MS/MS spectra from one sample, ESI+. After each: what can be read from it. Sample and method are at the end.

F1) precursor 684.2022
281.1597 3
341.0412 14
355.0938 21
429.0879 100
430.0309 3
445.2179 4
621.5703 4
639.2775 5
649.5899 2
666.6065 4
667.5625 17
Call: Reads as siloxane background ion. Elutes at 30.9 min.

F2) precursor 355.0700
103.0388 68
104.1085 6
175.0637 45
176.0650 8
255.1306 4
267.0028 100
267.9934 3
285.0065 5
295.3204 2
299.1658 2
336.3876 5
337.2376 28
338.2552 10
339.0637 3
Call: Reads as siloxane background ion. A better scan would help confirm this. Elutes at 31.5 min.

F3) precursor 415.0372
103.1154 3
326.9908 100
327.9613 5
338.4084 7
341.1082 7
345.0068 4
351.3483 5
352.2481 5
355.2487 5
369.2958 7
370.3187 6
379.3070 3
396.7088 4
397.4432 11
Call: Reads as inorganic or metal-containing ion. A better scan would help confirm this. Elutes at 31.4 min.

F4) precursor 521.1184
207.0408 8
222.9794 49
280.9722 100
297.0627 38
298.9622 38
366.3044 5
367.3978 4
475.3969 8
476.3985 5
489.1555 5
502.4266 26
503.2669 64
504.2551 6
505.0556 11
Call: Reads as siloxane background ion. A better scan would help confirm this. Elutes at 32.4 min.

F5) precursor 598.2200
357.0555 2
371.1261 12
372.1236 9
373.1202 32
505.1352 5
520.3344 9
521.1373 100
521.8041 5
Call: Candidate ion formulas, none certain: C31H37NO9P+ 0.10. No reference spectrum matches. Elutes at 31.3 min.

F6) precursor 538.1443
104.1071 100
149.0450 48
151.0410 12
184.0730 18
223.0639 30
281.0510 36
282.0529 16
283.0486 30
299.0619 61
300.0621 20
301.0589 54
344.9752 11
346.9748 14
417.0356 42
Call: Fragments with one fitting formula: 104.1071 C5H14NO+. Often a marker: 104.1071 (choline); isomers are possible. No confident formula. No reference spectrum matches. Elutes at 32.9 min.

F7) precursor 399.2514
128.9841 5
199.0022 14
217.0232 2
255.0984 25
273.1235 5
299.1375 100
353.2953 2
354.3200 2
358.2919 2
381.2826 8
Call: Ion formula C18H40O7P+; adduct and structure open. A better scan would help confirm this. Much of the strong signal is not assigned to this ion. Elutes at 30.7 min.

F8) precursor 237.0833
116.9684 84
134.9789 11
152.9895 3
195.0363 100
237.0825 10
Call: Probably not a sample metabolite as such: calcium adduct ion, CaC8H21O3S+. Elutes at 32.6 min.

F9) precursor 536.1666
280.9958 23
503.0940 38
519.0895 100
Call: Reads as siloxane background ion. A better scan would help confirm this. Elutes at 31.8 min.

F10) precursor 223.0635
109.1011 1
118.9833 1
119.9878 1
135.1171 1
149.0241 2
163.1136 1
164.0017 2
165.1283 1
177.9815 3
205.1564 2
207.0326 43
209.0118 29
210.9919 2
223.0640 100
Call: Reads as siloxane background ion. Elutes at 32.0 min.

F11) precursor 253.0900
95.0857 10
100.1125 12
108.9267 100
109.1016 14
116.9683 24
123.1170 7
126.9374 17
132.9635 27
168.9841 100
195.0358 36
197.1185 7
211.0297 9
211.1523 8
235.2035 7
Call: Fragments with one fitting formula: 123.1170 C9H15+, 109.1016 C8H13+, 95.0857 C7H11+. No confident formula. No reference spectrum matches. Elutes at 31.6 min.

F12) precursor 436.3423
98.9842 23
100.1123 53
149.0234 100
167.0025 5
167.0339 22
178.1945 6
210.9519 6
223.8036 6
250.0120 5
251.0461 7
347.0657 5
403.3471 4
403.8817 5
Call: Tentative composition C26H46NO4+. Another ion of the same compound would help confirm this. Elutes at 31.1 min.
Fragment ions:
  167.0339 C8H7O4+
  149.0234 C8H5O3+

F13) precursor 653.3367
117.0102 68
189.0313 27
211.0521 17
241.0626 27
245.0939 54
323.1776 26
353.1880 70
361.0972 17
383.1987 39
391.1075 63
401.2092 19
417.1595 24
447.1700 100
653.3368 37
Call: Tentative composition C34H55O8P2+. Elutes at 32.8 min.
Fragment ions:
  653.3368 C34H55O8P2+ precursor
  447.1700 C20H33O7P2+
  417.1595 C19H31O6P2+
  391.1075 C16H25O7P2+
  383.1987 C20H32O5P+
  361.0972 C15H23O6P2+
  353.1880 C19H30O4P+
  323.1776 C18H28O3P+
  245.0939 C11H18O4P+
  241.0626 C11H14O4P+
  211.0521 C10H12O3P+
  189.0313 C7H10O4P+

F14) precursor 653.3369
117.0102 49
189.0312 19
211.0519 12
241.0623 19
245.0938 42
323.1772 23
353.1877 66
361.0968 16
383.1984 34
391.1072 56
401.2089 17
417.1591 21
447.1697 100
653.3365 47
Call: Tentative composition C34H55O8P2+. Elutes at 31.4 min.
Fragment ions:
  653.3365 C34H55O8P2+ precursor
  447.1697 C20H33O7P2+
  417.1591 C19H31O6P2+
  391.1072 C16H25O7P2+
  383.1984 C20H32O5P+
  361.0968 C15H23O6P2+
  353.1877 C19H30O4P+
  323.1772 C18H28O3P+
  245.0938 C11H18O4P+
  241.0623 C11H14O4P+
  211.0519 C10H12O3P+
  189.0312 C7H10O4P+

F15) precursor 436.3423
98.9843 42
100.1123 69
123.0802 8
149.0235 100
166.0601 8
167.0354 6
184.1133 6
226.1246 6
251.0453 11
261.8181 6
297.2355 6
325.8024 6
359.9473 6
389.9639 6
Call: Fragments with one fitting formula: 100.1123 C6H14N+. No confident formula. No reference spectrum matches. Elutes at 32.3 min.

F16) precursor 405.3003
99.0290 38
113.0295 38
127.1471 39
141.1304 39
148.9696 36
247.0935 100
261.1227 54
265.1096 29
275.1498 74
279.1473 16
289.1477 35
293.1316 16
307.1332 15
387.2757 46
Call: Tentative composition C25H41O4+. A better scan would help confirm this. Much of the strong signal is not assigned to this ion. Elutes at 31.9 min.

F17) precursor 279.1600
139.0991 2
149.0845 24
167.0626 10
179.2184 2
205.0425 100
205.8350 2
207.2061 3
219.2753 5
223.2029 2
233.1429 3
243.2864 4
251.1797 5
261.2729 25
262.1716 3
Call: Ion formula C16H23O4+; adduct and structure open. A better scan would help confirm this. Much of the strong signal is not assigned to this ion. Elutes at 32.6 min.

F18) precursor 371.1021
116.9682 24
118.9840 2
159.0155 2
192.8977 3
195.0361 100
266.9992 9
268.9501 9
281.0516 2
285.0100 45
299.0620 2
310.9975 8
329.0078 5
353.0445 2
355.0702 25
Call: Reads as siloxane background ion. Elutes at 31.7 min.

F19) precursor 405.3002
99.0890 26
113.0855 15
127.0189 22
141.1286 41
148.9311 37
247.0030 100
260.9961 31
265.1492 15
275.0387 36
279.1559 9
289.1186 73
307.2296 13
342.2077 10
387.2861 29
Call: Tentative composition C25H41O4+. A better scan would help confirm this. Much of the strong signal is not assigned to this ion. Elutes at 33.0 min.

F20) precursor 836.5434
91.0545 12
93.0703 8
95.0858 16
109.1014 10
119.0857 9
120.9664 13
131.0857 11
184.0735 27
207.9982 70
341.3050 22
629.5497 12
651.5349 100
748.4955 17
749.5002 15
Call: Tentatively the lipid PS 40:6 (C46H78NO10P, [M+H]+). Elutes at 31.6 min.
Fragment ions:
  748.4955 C42H71NO8P+ (loss of C4H8O2)
  629.5497 C41H73O4+
  341.3050 C21H41O3+
  184.0735 C5H15NO4P+
  131.0857 C10H11+
  119.0857 C9H11+
  109.1014 C8H13+
  95.0858 C7H11+
  93.0703 C7H9+
  91.0545 C7H7+

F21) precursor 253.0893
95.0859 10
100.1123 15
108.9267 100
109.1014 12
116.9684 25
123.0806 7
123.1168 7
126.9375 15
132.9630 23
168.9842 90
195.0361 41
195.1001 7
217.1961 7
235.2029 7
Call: Fragments with one fitting formula: 123.1168 C9H15+, 123.0806 C8H11O+, 109.1014 C8H13+, 95.0859 C7H11+. No confident formula. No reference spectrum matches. Elutes at 32.7 min.

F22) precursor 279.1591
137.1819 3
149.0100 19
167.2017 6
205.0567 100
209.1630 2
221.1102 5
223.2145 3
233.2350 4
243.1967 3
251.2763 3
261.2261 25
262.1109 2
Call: Ion formula C16H23O4+; adduct and structure open. A better scan would help confirm this. Much of the strong signal is not assigned to this ion. Elutes at 31.2 min.

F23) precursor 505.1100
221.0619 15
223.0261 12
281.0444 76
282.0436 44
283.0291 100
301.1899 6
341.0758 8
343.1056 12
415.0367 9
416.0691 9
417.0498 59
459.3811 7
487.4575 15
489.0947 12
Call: Reads as siloxane background ion. A better scan would help confirm this. Elutes at 31.6 min.

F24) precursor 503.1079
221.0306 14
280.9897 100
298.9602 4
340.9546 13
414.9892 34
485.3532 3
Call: Reads as siloxane background ion. A better scan would help confirm this. Elutes at 31.3 min.

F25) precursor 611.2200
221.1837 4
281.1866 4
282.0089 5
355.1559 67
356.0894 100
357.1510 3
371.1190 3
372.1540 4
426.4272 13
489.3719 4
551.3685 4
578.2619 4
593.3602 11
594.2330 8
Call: Reads as siloxane background ion. A better scan would help confirm this. Elutes at 31.5 min.

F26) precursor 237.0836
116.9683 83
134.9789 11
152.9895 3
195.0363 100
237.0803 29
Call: Probably not a sample metabolite as such: calcium adduct ion, CaC8H21O3S+. Elutes at 31.6 min.

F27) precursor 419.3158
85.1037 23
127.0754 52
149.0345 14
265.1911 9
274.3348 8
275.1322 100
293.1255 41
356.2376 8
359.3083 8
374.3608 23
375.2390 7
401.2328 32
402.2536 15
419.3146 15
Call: Tentative composition C26H43O4+. A better scan would help confirm this. Much of the strong signal is not assigned to this ion. Elutes at 30.9 min.

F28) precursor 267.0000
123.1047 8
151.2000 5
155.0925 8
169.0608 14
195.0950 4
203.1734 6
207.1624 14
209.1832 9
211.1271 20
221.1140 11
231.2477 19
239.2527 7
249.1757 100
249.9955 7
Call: Reads as inorganic or metal-containing ion. A better scan would help confirm this. Elutes at 31.5 min.

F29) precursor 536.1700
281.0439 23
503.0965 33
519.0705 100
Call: Reads as siloxane background ion. A better scan would help confirm this. Elutes at 32.9 min.

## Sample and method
Species: Mus musculus
Acquired on: LTQ Orbitrap Velos
Material: lung
Method: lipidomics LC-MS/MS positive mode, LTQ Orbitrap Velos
Time: 4 days
Project: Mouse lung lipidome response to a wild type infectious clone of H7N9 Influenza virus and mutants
Tags: omics, lipidomics, H7N9
